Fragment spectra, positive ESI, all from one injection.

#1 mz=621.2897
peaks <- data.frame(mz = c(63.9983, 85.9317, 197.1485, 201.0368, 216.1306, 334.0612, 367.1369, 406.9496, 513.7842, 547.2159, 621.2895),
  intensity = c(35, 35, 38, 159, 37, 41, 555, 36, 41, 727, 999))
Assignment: Ion formula probably C30H46NaO12+. (p = 0.58). RT 6.6 min.
Peak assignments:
201.0368 C6H10NaO6+
367.1369 C16H24NaO8+
547.2159 C26H36NaO11+ (loss of C4H10O)
621.2895 C30H46NaO12+ (precursor)

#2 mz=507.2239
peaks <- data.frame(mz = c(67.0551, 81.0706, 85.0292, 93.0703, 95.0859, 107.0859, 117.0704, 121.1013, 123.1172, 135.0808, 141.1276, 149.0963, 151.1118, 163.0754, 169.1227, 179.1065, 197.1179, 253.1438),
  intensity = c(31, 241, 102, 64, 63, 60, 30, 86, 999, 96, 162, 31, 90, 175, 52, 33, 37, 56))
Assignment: Ion formula probably C26H35O10+. (p = 0.82). RT 6.6 min.
Peak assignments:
81.0706 C6H9+
85.0292 C4H5O2+
93.0703 C7H9+
95.0859 C7H11+
107.0859 C8H11+
121.1013 C9H13+
123.1172 C9H15+
135.0808 C9H11O+
141.1276 C9H17O+
151.1118 C10H15O+
163.0754 C10H11O2+
169.1227 C10H17O2+
253.1438 C14H21O4+

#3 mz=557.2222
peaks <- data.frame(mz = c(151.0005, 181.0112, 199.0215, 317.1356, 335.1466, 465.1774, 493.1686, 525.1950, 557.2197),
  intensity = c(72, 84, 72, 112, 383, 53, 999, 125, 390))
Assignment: Ion formula probably C24H38NaO13+. A better scan would help confirm this. (p = 0.57). RT 6.6 min.
Peak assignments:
151.0005 C5H4NaO4+
181.0112 C6H6NaO5+
199.0215 C6H8NaO6+
317.1356 C16H22NaO5+
335.1466 C16H24NaO6+
465.1774 C23H29O10+ (loss of CH9NaO3)
525.1950 C23H34NaO12+ (loss of CH4O)
557.2197 C24H38NaO13+ (precursor)
Chance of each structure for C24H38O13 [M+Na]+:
CC(O)CC(=O)OC(C)CC(=O)OC(C)CC(=O)OC(C)CC(=O)OC(C)CC(=O)OC(C)CC(=O)O, p=0.42
something else, p=0.58

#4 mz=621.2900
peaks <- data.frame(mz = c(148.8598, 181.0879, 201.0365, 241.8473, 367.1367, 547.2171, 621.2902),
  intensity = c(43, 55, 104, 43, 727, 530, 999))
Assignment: Ion formula probably C30H46NaO12+. (p = 0.58). RT 6.6 min.
Peak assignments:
201.0365 C6H10NaO6+
367.1367 C16H24NaO8+
547.2171 C26H36NaO11+ (loss of C4H10O)
621.2902 C30H46NaO12+ (precursor)

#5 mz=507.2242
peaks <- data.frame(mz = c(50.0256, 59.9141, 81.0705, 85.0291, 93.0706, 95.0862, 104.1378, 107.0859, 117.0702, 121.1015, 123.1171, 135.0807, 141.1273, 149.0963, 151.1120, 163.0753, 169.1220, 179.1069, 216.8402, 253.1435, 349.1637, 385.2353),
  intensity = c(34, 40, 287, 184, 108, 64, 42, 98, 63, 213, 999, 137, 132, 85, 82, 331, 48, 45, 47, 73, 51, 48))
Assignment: Ion formula probably C26H35O10+. (p = 0.82). RT 6.6 min.
Peak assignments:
81.0705 C6H9+
85.0291 C4H5O2+
93.0706 C7H9+
95.0862 C7H11+
107.0859 C8H11+
117.0702 C9H9+
121.1015 C9H13+
123.1171 C9H15+
135.0807 C9H11O+
141.1273 C9H17O+
149.0963 C10H13O+
151.1120 C10H15O+
163.0753 C10H11O2+
169.1220 C10H17O2+
179.1069 C11H15O2+
253.1435 C14H21O4+
349.1637 C19H25O6+ (loss of C7H10O4)

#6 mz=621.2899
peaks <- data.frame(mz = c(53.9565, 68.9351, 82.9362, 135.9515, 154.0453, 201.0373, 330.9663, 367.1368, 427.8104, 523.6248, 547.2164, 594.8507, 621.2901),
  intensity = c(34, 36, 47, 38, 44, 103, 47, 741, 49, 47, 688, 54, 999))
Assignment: Ion formula probably C30H46NaO12+. (p = 0.58). RT 6.6 min.
Peak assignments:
201.0373 C6H10NaO6+
367.1368 C16H24NaO8+
547.2164 C26H36NaO11+ (loss of C4H10O)
621.2901 C30H46NaO12+ (precursor)

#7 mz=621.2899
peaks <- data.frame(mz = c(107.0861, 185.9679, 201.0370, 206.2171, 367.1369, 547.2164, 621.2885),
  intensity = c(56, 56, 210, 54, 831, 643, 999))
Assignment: Ion formula probably C30H46NaO12+. (p = 0.58). RT 6.6 min.
Peak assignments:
107.0861 C8H11+
201.0370 C6H10NaO6+
367.1369 C16H24NaO8+
547.2164 C26H36NaO11+ (loss of C4H10O)
621.2885 C30H46NaO12+ (precursor)

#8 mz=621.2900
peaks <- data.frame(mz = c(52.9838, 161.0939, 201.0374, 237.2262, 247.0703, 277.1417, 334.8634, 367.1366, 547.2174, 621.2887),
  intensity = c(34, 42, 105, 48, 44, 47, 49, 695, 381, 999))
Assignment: Ion formula probably C30H46NaO12+. (p = 0.58). RT 6.6 min.
Peak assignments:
161.0939 C9H14NaO+
201.0374 C6H10NaO6+
277.1417 C14H22NaO4+
367.1366 C16H24NaO8+
547.2174 C26H36NaO11+ (loss of C4H10O)
621.2887 C30H46NaO12+ (precursor)

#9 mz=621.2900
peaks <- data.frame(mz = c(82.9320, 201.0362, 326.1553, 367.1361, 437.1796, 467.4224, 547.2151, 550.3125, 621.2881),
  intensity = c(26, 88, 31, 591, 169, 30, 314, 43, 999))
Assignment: Ion formula probably C30H46NaO12+. (p = 0.58). RT 6.6 min.
Peak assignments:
367.1361 C16H24NaO8+
547.2151 C26H36NaO11+ (loss of C4H10O)
621.2881 C30H46NaO12+ (precursor)

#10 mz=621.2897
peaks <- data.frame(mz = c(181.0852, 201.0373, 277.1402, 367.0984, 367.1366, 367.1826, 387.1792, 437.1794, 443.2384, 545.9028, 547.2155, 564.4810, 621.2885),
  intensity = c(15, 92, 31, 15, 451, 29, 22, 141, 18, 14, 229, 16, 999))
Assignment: Ion formula probably C30H46NaO12+. (p = 0.58). RT 6.7 min.
Peak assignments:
201.0373 C6H10NaO6+
277.1402 C14H22NaO4+
367.1366 C16H24NaO8+
547.2155 C26H36NaO11+ (loss of C4H10O)
621.2885 C30H46NaO12+ (precursor)

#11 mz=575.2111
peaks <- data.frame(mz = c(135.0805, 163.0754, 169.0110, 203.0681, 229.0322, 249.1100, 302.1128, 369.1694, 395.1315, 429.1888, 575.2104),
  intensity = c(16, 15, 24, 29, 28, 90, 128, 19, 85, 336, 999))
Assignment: Ion formula probably C27H36NaO12+. (p = 0.51). RT 6.7 min.
Peak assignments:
135.0805 C9H11O+
163.0754 C10H11O2+
169.0110 C5H6NaO5+
203.0681 C10H12NaO3+
229.0322 C7H10NaO7+
249.1100 C12H18NaO4+
302.1128 C15H19NaO5+•
395.1315 C17H24NaO9+ (loss of C10H12O3)
429.1888 C22H30NaO7+ (loss of C5H6O5)
575.2104 C27H36NaO12+ (precursor)

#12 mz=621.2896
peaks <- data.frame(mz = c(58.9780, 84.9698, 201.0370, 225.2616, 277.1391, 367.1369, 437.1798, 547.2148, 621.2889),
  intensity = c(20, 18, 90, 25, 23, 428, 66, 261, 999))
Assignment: Ion formula probably C30H46NaO12+. (p = 0.58). RT 6.7 min.
Peak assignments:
201.0370 C6H10NaO6+
367.1369 C16H24NaO8+
547.2148 C26H36NaO11+ (loss of C4H10O)
621.2889 C30H46NaO12+ (precursor)

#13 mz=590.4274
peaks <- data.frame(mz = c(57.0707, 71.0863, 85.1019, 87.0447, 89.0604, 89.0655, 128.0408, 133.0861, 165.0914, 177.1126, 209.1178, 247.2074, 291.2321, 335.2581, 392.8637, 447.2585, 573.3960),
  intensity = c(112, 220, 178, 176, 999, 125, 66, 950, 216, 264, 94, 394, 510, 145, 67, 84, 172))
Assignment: [M+NH4]+ of C31H56O9; a weak lead is CCCCCCCCCc1ccc(OCCOCCOCCOCCOCCOCCOCCOCCO)cc1 or something close to it. Class: Phenol ethers. (p = 0.52). RT 6.7 min.
Peak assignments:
57.0707 C4H9+
71.0863 C5H11+
85.1019 C6H13+
87.0447 C4H7O2+
165.0914 C10H13O2+
209.1178 C12H17O3+
247.2074 C17H27O+
291.2321 C19H31O2+
447.2585 C22H39O9+ (loss of C9H21N)
Chance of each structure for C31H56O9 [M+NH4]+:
CCCCCCCCCc1ccc(OCCOCCOCCOCCOCCOCCOCCOCCO)cc1, p=0.42
CCCCCCC(C)(C)c1ccc(OCCOCCOCCOCCOCCOCCOCCOCCO)cc1, p=0.07
CCC(C)CCC(CC)c1ccc(OCCOCCOCCOCCOCCOCCOCCOCCO)cc1, p=0.03
something else, p=0.48

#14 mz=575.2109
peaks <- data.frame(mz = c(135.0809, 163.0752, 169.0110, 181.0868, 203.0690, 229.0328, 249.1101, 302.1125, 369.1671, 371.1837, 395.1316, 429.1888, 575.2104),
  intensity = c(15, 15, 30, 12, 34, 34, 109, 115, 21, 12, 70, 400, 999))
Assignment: Ion formula probably C27H36NaO12+. (p = 0.51). RT 6.7 min.
Peak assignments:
169.0110 C5H6NaO5+
203.0690 C10H12NaO3+
229.0328 C7H10NaO7+
249.1101 C12H18NaO4+
302.1125 C15H19NaO5+•
369.1671 C20H26NaO5+
395.1316 C17H24NaO9+ (loss of C10H12O3)
429.1888 C22H30NaO7+ (loss of C5H6O5)
575.2104 C27H36NaO12+ (precursor)

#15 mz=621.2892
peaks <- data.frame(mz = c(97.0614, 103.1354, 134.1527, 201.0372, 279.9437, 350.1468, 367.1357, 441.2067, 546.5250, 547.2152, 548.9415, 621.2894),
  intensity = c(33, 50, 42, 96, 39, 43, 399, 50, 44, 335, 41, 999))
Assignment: Ion formula probably C30H46NaO12+. (p = 0.58). RT 6.7 min.
Peak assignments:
201.0372 C6H10NaO6+
367.1357 C16H24NaO8+
547.2152 C26H36NaO11+ (loss of C4H10O)
621.2894 C30H46NaO12+ (precursor)

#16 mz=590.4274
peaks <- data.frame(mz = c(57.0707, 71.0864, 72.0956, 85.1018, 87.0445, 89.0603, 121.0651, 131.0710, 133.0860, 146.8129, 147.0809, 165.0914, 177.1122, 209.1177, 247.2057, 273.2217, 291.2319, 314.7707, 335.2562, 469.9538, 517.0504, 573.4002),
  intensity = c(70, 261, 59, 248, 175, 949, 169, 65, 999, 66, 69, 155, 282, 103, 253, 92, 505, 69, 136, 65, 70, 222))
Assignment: [M+NH4]+ of C31H56O9; a weak lead is CCCCCCCCCc1ccc(OCCOCCOCCOCCOCCOCCOCCOCCO)cc1 or something close to it. Class: Phenol ethers. (p = 0.52). RT 6.7 min.
Peak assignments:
57.0707 C4H9+
71.0864 C5H11+
85.1018 C6H13+
87.0445 C4H7O2+
121.0651 C8H9O+
131.0710 C6H11O3+
147.0809 C10H11O+
165.0914 C10H13O2+
209.1177 C12H17O3+
247.2057 C17H27O+
273.2217 C19H29O+
291.2319 C19H31O2+
573.4002 C31H57O9+ (loss of NH3)
Chance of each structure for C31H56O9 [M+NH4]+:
CCCCCCCCCc1ccc(OCCOCCOCCOCCOCCOCCOCCOCCO)cc1, p=0.30
CCCCCCC(C)(C)c1ccc(OCCOCCOCCOCCOCCOCCOCCOCCO)cc1, p=0.20
something else, p=0.50

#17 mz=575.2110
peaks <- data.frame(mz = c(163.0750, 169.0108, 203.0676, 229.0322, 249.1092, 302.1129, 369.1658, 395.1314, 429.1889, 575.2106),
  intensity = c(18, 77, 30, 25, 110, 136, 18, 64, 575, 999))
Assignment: Ion formula probably C27H36NaO12+. (p = 0.51). RT 6.7 min.
Peak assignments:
169.0108 C5H6NaO5+
203.0676 C10H12NaO3+
229.0322 C7H10NaO7+
249.1092 C12H18NaO4+
302.1129 C15H19NaO5+•
395.1314 C17H24NaO9+ (loss of C10H12O3)
429.1889 C22H30NaO7+ (loss of C5H6O5)
575.2106 C27H36NaO12+ (precursor)

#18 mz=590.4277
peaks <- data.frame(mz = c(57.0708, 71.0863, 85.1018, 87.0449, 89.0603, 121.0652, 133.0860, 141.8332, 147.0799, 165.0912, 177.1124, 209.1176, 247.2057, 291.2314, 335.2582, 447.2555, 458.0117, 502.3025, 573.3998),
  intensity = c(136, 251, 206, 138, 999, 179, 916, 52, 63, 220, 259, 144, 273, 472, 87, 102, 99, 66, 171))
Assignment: [M+NH4]+ of C31H56O9; a weak lead is CCCCCCCCCc1ccc(OCCOCCOCCOCCOCCOCCOCCOCCO)cc1 or something close to it. Class: Phenol ethers. (p = 0.53). RT 6.7 min.
Peak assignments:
57.0708 C4H9+
71.0863 C5H11+
85.1018 C6H13+
87.0449 C4H7O2+
121.0652 C8H9O+
147.0799 C10H11O+
165.0912 C10H13O2+
209.1176 C12H17O3+
247.2057 C17H27O+
291.2314 C19H31O2+
573.3998 C31H57O9+ (loss of NH3)
Chance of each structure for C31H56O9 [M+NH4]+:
CCCCCCCCCc1ccc(OCCOCCOCCOCCOCCOCCOCCOCCO)cc1, p=0.42
CCCCCCC(C)(C)c1ccc(OCCOCCOCCOCCOCCOCCOCCOCCO)cc1, p=0.07
CCC(C)CCC(CC)c1ccc(OCCOCCOCCOCCOCCOCCOCCOCCO)cc1, p=0.03
something else, p=0.48

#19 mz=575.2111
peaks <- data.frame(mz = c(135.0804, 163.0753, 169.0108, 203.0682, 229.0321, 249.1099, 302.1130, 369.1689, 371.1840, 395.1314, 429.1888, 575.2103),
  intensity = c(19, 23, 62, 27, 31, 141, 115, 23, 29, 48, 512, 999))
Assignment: Ion formula probably C27H36NaO12+. (p = 0.51). RT 6.7 min.
Peak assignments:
163.0753 C10H11O2+
169.0108 C5H6NaO5+
203.0682 C10H12NaO3+
229.0321 C7H10NaO7+
249.1099 C12H18NaO4+
302.1130 C15H19NaO5+•
371.1840 C20H28NaO5+
395.1314 C17H24NaO9+ (loss of C10H12O3)
429.1888 C22H30NaO7+ (loss of C5H6O5)
575.2103 C27H36NaO12+ (precursor)

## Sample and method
Organism or sample type: Penstemon hirsutus
MS platform: Orbitrap Fusion
Material: flower
Setting: botanical garden, adult live plants
Project: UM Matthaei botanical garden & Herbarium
